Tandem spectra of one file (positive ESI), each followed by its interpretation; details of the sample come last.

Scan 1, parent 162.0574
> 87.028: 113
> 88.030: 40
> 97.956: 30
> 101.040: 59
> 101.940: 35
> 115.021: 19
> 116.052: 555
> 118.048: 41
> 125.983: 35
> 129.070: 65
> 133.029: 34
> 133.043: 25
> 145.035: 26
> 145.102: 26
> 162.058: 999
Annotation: Likely formula C6H11NO2S ([M+H]+, ion C6H12NO2S+). This scan alone may not settle the call. (p = 0.77). Retention 0.6 min.
Fragment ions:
  m/z 162.058 C6H12NO2S+ (precursor)
  m/z 116.052 C5H10NS+ (CH2O2 lost)
Structure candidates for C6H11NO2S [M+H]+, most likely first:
  S-allyl-L-cysteine, C=CCSCC(N)C(=O)O: 0.42
  6-methylthiomorpholine-3-carboxylic acid, CC1CNC(C(=O)O)CS1: 0.03
  something else: 0.55

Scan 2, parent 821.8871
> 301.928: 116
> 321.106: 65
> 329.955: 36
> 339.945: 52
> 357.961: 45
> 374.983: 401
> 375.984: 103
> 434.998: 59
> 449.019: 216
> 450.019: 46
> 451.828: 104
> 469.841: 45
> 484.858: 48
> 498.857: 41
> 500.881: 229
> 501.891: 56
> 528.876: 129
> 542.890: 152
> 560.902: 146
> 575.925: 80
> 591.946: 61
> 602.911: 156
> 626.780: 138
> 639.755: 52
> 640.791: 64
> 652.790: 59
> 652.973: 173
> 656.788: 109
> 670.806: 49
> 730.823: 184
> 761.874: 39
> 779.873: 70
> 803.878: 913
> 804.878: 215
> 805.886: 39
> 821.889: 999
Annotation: Composition C31H18Cl6NO13+; not identified further. This scan alone may not settle the call. (p = 0.96). Retention 0.6 min.
Fragment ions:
  m/z 821.889 C31H18Cl6NO13+ (precursor)
  m/z 803.878 C31H16Cl6NO12+ (H2O lost)
  m/z 779.873 C29H16Cl6NO12+ (C2H2O lost)
  m/z 730.823 C28H9Cl6O11+ (C3H9NO2 lost)
  m/z 602.911 C28H12Cl5O5+
  m/z 339.945 C6H8Cl2NO11+
  m/z 301.928 C3H6Cl2NO11+

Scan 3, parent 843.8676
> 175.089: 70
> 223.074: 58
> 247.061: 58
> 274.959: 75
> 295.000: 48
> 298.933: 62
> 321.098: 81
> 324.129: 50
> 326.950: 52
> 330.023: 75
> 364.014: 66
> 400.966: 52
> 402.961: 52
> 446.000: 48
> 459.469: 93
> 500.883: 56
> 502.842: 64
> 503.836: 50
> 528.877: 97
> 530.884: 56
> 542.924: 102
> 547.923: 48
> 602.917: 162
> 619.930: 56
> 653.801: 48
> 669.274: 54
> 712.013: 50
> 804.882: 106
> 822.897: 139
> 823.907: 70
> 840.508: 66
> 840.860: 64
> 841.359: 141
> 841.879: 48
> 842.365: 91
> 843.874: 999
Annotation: Tentative composition C31H17Cl6NNaO13+. This ion alone may not settle the call. (p = 0.86). Retention 0.6 min.
Fragment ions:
  m/z 843.874 C31H17Cl6NNaO13+ (precursor)
  m/z 330.023 C15H8NO8+
  m/z 321.098 C19H15NO4+•
  m/z 223.074 C15H11O2+

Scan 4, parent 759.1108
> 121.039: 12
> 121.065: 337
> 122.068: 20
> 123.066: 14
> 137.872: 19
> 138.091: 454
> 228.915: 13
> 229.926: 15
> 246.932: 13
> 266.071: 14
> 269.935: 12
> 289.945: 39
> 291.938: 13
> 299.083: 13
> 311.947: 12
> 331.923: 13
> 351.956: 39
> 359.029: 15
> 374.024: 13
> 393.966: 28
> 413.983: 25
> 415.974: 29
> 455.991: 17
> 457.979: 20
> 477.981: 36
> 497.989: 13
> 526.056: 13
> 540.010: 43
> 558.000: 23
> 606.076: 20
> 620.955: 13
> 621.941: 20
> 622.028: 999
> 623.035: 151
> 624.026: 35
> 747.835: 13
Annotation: Fragments with one fitting formula: 138.091 C8H12NO+, 121.065 C8H9O+. Retention 0.7 min.

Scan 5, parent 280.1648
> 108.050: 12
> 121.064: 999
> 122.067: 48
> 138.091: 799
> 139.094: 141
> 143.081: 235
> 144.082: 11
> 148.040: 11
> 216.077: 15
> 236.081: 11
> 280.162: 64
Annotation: Candidate ion formulas, none certain: C14H22N3O3+ (74% of fragment height). Top candidate: [M+H]+ of C14H21N3O3. If C14H22N3O3+: assigned ions: 143.081 C6H11N2O2+, 138.091 C8H12NO+, 121.064 C8H9O+. Retention 0.7 min.

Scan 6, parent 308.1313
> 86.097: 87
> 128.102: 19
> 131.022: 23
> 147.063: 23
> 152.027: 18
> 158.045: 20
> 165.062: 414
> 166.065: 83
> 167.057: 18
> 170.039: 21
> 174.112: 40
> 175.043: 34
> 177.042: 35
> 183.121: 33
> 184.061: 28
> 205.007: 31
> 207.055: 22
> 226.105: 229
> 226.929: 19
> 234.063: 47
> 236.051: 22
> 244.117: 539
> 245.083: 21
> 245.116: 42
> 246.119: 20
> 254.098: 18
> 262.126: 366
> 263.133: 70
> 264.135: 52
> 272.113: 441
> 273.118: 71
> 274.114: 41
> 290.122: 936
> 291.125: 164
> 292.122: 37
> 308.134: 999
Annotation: Mass differences fit CH2O2 to 262.126. Fragments with one fitting formula: 86.097 C5H12N+. Retention 0.7 min.

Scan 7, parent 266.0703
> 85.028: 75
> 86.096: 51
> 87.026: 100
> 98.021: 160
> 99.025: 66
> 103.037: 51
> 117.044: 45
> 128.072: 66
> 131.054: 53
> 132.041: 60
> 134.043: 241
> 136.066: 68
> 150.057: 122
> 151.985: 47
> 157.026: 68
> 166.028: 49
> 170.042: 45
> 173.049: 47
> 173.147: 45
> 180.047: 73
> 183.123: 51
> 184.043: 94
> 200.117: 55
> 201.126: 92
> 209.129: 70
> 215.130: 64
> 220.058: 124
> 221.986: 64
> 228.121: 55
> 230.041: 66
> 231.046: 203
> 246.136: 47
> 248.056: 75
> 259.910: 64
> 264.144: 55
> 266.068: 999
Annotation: Fragments with one fitting formula: 117.044 C7H5N2+, 86.096 C5H12N+, 85.028 C4H5O2+. Retention 0.7 min.

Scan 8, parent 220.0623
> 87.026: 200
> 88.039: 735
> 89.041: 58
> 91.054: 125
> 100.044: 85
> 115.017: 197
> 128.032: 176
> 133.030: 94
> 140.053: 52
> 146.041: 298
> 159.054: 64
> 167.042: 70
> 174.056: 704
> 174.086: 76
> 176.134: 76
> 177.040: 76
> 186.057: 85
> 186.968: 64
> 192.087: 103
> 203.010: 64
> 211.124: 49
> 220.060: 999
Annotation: Mass differences fit CH2O2 to 174.056. Fragments with one fitting formula: 174.086 C6H12N3O3+, 91.054 C7H7+, 88.039 C3H6NO2+. Retention 0.7 min.

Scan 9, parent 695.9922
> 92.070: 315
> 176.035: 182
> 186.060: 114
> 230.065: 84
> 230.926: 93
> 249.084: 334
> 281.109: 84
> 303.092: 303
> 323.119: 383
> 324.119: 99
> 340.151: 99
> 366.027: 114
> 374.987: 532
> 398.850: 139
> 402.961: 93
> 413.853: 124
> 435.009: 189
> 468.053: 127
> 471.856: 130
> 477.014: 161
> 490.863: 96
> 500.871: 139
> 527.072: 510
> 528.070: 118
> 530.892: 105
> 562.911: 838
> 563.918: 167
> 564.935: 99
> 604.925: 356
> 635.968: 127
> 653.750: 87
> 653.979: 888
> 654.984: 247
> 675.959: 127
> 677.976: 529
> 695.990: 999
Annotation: Mass differences fit H2O to 677.976, C2H2O to 653.979, C2H4O2 to 635.968, C3H9NO2 to 604.925. Fragments with one fitting formula: 92.070 C3H10NO2+. Retention 0.8 min.

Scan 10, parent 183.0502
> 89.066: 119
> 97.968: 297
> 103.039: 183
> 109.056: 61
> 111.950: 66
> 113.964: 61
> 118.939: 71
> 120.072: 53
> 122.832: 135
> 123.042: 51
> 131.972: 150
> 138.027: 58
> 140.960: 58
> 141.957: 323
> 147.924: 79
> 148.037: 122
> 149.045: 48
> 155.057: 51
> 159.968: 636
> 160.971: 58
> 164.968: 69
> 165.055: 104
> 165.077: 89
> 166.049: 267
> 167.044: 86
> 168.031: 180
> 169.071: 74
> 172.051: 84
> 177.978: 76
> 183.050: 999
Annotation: Tentative composition C6H7N4O3+. This scan alone may not settle the call. Retention 0.8 min.

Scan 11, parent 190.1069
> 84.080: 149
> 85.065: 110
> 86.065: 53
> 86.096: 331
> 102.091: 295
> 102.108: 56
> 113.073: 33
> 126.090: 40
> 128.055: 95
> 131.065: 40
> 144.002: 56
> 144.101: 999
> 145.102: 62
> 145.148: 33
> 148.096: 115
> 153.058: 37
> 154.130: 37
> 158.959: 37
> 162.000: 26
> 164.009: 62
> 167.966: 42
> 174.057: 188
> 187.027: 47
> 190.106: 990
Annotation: Composition C8H16NO4+; not identified further. This scan alone may not settle the call. (p = 0.97). Retention 0.8 min.
Fragment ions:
  m/z 190.106 C8H16NO4+ (precursor)
  m/z 148.096 C6H14NO3+ (C2H2O lost)
  m/z 144.101 C7H14NO2+ (CH2O2 lost)
  m/z 126.090 C7H12NO+ (CH2O2 + H2O lost)
  m/z 102.091 C5H12NO+ (C3H4O3 lost)
  m/z 86.096 C5H12N+
  m/z 84.080 C5H10N+

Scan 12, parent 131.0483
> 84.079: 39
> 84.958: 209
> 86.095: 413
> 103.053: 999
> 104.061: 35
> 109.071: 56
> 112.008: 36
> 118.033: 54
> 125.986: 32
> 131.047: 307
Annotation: Mass differences fit CO to 103.053. Fragments with one fitting formula: 103.053 C8H7+. Retention 1.0 min.

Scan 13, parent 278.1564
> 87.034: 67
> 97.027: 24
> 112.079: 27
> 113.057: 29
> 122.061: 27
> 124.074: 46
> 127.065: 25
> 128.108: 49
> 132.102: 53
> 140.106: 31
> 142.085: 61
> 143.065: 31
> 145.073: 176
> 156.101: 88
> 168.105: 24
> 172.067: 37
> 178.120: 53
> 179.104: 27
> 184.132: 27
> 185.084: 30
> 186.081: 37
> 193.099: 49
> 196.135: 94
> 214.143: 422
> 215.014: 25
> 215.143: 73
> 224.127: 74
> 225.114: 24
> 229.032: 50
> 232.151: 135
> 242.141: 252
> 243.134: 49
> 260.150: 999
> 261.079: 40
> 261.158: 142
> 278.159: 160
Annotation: Mass differences fit CH2O2 to 232.151. Retention 1.1 min.

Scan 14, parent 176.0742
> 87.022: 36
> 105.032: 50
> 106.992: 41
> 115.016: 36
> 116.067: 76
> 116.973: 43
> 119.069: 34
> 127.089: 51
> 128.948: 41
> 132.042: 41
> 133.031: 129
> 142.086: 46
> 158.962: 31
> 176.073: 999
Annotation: Tentative composition C7H14NO2S+. This spectrum alone may not be enough to confirm it. Retention 1.4 min.

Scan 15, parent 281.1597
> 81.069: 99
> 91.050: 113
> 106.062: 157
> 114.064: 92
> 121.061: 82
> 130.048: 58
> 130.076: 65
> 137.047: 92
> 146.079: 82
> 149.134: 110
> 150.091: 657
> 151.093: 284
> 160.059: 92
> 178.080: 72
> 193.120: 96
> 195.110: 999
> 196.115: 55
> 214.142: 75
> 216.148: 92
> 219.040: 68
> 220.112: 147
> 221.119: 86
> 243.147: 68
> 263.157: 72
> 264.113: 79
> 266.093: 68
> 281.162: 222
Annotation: Fragments with one fitting formula: 150.091 C9H12NO+, 130.048 C5H8NO3+, 81.069 C6H9+. Retention 1.5 min.

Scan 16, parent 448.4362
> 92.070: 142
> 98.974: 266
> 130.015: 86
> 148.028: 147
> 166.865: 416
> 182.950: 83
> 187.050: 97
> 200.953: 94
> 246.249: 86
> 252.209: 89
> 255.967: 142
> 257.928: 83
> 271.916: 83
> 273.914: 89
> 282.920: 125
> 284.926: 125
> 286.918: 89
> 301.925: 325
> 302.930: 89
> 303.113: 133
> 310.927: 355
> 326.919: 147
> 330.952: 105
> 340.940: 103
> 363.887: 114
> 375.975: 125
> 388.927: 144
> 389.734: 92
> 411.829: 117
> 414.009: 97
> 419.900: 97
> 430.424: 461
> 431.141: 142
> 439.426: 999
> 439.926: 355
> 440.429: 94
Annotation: Mass differences fit H2O to 430.424. Fragments with one fitting formula: 92.070 C3H10NO2+. Retention 1.6 min.

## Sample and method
Species: Homo sapiens
MS platform: maXis impact HD
Preparation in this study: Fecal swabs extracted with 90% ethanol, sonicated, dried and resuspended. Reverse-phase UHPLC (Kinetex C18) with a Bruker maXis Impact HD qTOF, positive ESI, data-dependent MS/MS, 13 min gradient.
Material: stool (fecal swab)
Extract: 90% ethanol-water
Method: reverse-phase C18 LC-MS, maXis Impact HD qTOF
Dataset: American Gut Phase 1 - Metabolomics
